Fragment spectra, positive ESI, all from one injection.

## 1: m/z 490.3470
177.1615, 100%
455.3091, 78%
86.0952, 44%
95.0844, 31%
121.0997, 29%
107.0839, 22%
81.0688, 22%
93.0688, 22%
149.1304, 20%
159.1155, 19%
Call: Losses from the precursor: H2O + NH3 to 455.3091. Low-mass fragments fit 86.0952 C5H12N+. Possible markers: 86.0952 (leucine or isoleucine immonium). RT = 402 s

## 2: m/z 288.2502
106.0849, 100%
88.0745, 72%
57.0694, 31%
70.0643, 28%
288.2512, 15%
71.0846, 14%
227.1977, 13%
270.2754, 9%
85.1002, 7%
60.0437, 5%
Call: Low-mass fragments fit 88.0745 C4H10NO+, 85.1002 C6H13+, 71.0846 C5H11+, 70.0643 C4H8N+, 57.0694 C4H9+. Possible markers: 70.0643 (proline immonium). RT = 403 s

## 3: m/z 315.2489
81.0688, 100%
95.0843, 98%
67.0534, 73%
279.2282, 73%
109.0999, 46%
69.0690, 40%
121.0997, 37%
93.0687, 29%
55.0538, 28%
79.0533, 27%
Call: Losses from the precursor: 2 H2O to 279.2282. Low-mass fragments fit 69.0690 C5H9+, 55.0538 C4H7+. RT = 407 s

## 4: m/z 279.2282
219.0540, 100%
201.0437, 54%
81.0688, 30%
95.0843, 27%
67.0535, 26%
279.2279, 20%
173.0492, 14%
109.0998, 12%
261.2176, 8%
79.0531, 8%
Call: Not annotated. RT = 409 s

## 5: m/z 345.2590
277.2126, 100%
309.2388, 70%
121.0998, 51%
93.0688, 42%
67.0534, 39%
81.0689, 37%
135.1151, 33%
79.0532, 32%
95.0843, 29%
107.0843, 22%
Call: Losses from the precursor: 2 H2O to 309.2388. RT = 401 s

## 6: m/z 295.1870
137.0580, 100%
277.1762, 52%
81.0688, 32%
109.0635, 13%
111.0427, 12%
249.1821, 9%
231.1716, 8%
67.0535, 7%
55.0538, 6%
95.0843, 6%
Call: Losses from the precursor: H2O to 277.1762. Low-mass fragments fit 67.0535 C5H7+, 55.0538 C4H7+. Ranked ion formulas (unconfirmed): C15H28NaO4+ (85% of fragment height). RT = 399 s

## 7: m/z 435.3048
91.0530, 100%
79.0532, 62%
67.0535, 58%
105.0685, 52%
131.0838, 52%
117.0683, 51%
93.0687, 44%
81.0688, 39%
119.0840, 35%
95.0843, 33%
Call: Low-mass fragments fit 67.0535 C5H7+. RT = 410 s

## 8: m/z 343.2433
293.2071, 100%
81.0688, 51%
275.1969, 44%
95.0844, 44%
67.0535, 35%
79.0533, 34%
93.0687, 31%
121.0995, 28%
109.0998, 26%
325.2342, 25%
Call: Losses from the precursor: H2O to 325.2342. Low-mass fragments fit 67.0535 C5H7+. RT = 410 s

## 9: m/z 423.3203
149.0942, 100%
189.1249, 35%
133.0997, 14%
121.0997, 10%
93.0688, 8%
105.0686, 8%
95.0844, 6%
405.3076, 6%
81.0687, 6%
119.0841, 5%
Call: Tentative composition C24H43N2O4+. This scan alone may not settle the call. Some main peaks are unassigned, so the spectrum may be mixed. RT = 398 s

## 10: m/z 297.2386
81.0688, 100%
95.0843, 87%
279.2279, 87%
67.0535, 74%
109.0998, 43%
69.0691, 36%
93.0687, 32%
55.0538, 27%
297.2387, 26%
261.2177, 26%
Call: Losses from the precursor: H2O to 279.2279, 2 H2O to 261.2177. Low-mass fragments fit 69.0691 C5H9+, 55.0538 C4H7+. RT = 408 s

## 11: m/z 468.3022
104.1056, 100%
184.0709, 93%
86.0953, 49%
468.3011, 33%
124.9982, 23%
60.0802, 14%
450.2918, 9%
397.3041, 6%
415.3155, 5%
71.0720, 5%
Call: Low-mass fragments fit 86.0953 C5H12N+, 60.0802 C3H10N+. RT = 409 s

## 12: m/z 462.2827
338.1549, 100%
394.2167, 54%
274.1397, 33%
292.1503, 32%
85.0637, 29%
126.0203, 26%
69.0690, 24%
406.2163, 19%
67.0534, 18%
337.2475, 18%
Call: Low-mass fragments fit 69.0690 C5H9+. RT = 397 s

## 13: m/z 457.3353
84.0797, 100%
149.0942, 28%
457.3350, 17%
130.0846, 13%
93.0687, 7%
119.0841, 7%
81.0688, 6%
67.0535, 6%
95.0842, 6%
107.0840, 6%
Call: Low-mass fragments fit 84.0797 C5H10N+, 67.0535 C5H7+. Possible markers: 84.0797 (lysine or pipecolate immonium). RT = 410 s

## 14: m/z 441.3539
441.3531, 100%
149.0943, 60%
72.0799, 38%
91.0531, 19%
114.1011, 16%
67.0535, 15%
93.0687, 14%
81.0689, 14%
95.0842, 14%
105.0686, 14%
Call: Low-mass fragments fit 72.0799 C4H10N+, 67.0535 C5H7+. RT = 403 s

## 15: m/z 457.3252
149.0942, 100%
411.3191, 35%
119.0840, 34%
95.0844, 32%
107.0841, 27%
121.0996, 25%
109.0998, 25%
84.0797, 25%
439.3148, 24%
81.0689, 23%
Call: Losses from the precursor: H2O to 439.3148, CH2O2 to 411.3191. Low-mass fragments fit 84.0797 C5H10N+. Possible markers: 84.0797 (lysine or pipecolate immonium). RT = 407 s

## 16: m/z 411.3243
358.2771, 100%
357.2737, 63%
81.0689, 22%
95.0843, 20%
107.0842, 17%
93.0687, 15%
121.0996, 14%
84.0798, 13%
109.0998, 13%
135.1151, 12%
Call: Low-mass fragments fit 84.0798 C5H10N+. RT = 406 s

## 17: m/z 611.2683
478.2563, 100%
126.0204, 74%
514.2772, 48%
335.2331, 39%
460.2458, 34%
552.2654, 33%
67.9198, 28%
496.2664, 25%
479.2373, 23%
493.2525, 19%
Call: Not annotated. RT = 399 s

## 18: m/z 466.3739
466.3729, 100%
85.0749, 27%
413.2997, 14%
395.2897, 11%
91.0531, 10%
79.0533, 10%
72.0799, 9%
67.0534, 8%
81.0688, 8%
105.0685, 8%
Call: Tentative composition C24H52NO7+. This spectrum alone may not be enough to confirm it. RT = 403 s

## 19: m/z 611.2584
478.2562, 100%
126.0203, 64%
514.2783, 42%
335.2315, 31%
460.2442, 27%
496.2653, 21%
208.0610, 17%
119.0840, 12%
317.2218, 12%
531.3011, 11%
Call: Losses from the precursor: SO3 to 531.3011. RT = 395 s

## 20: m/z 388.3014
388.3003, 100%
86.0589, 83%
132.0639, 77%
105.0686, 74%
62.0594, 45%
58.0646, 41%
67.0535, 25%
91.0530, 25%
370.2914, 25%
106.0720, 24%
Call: Losses from the precursor: H2O to 370.2914. Low-mass fragments fit 86.0589 C4H8NO+, 67.0535 C5H7+, 62.0594 C2H8NO+, 58.0646 C3H8N+. RT = 396 s

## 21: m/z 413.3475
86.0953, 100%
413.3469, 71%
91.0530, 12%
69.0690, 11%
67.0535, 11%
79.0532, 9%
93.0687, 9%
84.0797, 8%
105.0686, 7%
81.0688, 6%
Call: Ranked ion formulas (unconfirmed): C22H45N4O3+ (66% of fragment height). If right, neutral C22H44N4O3, [M+H]+. Assuming C22H45N4O3+: fragments: 93.0687 C7H9+, 91.0530 C7H7+, 86.0953 C5H12N+, 84.0797 C5H10N+, 81.0688 C6H9+, 79.0532 C6H7+, 69.0690 C5H9+, 67.0535 C5H7+. RT = 397 s

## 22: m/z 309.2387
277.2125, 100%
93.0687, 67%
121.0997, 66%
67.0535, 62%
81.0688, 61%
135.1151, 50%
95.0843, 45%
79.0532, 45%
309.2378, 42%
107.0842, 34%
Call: Losses from the precursor: CH4O to 277.2125. Low-mass fragments fit 67.0535 C5H7+. RT = 401 s

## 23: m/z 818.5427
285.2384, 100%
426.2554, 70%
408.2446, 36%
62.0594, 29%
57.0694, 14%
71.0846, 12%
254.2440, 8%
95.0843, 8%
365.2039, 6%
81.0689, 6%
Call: Low-mass fragments fit 71.0846 C5H11+, 62.0594 C2H8NO+, 57.0694 C4H9+. RT = 408 s

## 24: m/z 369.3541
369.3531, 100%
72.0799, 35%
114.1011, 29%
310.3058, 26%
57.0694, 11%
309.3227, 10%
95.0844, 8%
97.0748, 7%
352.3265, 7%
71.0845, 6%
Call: Losses from the precursor: NH3 to 352.3265. Low-mass fragments fit 72.0799 C4H10N+, 71.0845 C5H11+, 57.0694 C4H9+. RT = 409 s

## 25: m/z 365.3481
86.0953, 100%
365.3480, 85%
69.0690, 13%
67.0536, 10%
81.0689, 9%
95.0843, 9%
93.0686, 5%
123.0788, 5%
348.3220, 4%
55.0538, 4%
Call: Low-mass fragments fit 86.0953 C5H12N+, 69.0690 C5H9+, 67.0536 C5H7+. Possible markers: 86.0953 (leucine or isoleucine immonium). RT = 398 s

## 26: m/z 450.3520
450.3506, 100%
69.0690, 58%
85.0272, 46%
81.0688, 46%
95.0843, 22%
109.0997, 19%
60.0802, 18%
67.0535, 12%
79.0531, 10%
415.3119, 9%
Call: Low-mass fragments fit 69.0690 C5H9+, 67.0535 C5H7+, 60.0802 C3H10N+. RT = 410 s

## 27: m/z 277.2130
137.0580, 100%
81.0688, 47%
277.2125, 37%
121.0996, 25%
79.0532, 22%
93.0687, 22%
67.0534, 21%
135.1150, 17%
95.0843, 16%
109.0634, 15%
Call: Not annotated. RT = 401 s

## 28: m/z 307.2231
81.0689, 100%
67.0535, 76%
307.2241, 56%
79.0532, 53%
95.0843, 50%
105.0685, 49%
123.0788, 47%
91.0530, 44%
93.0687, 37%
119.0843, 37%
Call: Tentative composition C17H32NaO3+. Another ion of the same compound would help confirm this. Confidence 0.56. RT = 402 s.
Peak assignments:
- 67.0535 = C5H7+
- 79.0532 = C6H7+
- 81.0689 = C6H9+
- 93.0687 = C7H9+
- 123.0788 = C6H12NaO+
- 307.2241 = C17H32NaO3+ precursor

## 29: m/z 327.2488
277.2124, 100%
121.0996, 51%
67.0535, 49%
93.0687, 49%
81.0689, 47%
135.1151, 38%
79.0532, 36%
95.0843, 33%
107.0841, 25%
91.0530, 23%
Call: Low-mass fragments fit 67.0535 C5H7+. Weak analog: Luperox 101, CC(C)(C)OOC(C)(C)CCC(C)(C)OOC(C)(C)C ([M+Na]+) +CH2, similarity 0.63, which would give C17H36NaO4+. RT = 401 s

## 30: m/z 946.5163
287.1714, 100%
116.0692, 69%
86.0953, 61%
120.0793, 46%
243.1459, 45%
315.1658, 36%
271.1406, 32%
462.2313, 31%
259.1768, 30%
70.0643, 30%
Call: Low-mass fragments fit 86.0953 C5H12N+, 70.0643 C4H8N+. Possible markers: 86.0953 (leucine or isoleucine immonium), 70.0643 (proline immonium). RT = 407 s

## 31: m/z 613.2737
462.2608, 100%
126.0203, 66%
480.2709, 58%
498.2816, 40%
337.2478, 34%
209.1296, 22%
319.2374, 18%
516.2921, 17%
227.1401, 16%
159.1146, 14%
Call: Tentative composition C26H47N2O10S2+. What was isolated is the M+2 isotope of that ion. Confidence 0.63. RT = 407 s

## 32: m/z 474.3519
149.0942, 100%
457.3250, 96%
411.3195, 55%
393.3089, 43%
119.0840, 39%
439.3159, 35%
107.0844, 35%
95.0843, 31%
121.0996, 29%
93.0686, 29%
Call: Losses from the precursor: NH3 to 457.3250, H2O + NH3 to 439.3159. RT = 408 s

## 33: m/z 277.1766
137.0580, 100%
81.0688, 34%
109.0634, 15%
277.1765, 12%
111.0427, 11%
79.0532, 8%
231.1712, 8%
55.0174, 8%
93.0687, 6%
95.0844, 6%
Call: Low-mass fragments fit 55.0174 C3H3O+. RT = 399 s

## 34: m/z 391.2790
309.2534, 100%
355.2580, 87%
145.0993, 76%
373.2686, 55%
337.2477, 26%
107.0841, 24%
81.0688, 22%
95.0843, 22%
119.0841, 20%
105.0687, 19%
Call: Losses from the precursor: H2O to 373.2686, 2 H2O to 355.2580, 3 H2O to 337.2477. RT = 408 s

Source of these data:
Organism: Mus musculus
MS platform: Q Exactive
Material: feces
Method: Q Exactive
Strain: C57BL/6J
Dataset: Hyperglycemic Gut Antibiotic Resilience
Keywords: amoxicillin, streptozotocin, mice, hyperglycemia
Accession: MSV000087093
